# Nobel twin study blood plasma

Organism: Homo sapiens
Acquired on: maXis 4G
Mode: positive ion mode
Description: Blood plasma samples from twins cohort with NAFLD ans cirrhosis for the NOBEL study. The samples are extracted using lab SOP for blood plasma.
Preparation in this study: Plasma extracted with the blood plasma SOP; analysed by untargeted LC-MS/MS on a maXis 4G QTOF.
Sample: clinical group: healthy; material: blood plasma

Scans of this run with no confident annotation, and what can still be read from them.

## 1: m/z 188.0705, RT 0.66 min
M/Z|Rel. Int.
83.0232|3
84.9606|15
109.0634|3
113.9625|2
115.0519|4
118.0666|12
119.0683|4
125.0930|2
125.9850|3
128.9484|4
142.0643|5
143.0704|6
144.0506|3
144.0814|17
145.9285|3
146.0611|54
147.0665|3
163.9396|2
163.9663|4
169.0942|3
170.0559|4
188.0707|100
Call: Composition C11H10NO2+; not identified further.

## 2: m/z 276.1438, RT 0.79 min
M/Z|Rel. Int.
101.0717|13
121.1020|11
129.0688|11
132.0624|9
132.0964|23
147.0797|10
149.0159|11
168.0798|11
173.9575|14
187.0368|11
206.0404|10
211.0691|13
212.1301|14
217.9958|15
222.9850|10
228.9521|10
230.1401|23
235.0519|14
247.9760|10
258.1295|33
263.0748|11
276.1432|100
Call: Composition C12H22NO6+; not identified further. A better scan would help confirm this.

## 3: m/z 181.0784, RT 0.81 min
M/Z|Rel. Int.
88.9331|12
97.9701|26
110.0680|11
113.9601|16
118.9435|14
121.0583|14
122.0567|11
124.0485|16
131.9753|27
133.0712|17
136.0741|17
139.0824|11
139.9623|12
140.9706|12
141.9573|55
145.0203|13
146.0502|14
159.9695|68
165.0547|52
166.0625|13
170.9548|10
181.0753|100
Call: Neutral losses: C2H4O2 to 121.0583.

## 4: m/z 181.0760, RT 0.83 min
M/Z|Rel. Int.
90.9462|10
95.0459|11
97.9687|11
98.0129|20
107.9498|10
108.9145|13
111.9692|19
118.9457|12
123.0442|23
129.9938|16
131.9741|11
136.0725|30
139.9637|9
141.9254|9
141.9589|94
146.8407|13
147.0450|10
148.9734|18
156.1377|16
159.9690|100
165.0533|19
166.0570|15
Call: No confident match or formula.

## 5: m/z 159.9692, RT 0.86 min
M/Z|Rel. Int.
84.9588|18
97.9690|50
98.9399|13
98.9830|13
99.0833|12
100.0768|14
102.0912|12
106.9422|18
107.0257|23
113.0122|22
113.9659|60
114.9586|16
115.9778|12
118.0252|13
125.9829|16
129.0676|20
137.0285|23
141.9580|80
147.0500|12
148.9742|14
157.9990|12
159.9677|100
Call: Reads as inorganic or metal-containing ion. Estimated probability 0.65.

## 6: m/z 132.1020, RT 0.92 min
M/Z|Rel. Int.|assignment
75.0274|11|
79.9887|8|
84.9601|6|
86.0964|100|C5H12N+ loss of CH2O2
98.9780|8|
102.0891|5|
103.0526|23|
115.0535|7|
125.9383|4|
130.0874|7|
132.1004|18|C6H14NO2+ (precursor)
Call: Likely formula C6H13NO2 ([M+H]+, ion C6H14NO2+). Class: Carboxylic acids and derivatives. A better scan would help confirm this. Estimated probability 0.92.
Chance of each structure for C6H13NO2 [M+H]+: Isoleucine, CCC(C)C(N)C(=O)O 0.19 | Leucine, CC(C)CC(N)C(=O)O 0.04 | none of these 0.77

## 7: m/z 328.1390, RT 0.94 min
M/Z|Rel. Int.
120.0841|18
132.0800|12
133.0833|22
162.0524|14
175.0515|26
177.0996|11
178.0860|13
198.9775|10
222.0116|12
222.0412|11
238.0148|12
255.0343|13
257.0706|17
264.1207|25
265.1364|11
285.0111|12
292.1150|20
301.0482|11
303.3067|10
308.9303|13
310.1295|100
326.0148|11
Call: Composition C15H22NO7+; not identified further.

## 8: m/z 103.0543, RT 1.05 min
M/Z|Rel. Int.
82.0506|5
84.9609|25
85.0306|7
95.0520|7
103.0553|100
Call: Composition C8H7+; not identified further. May be an in-source fragment.
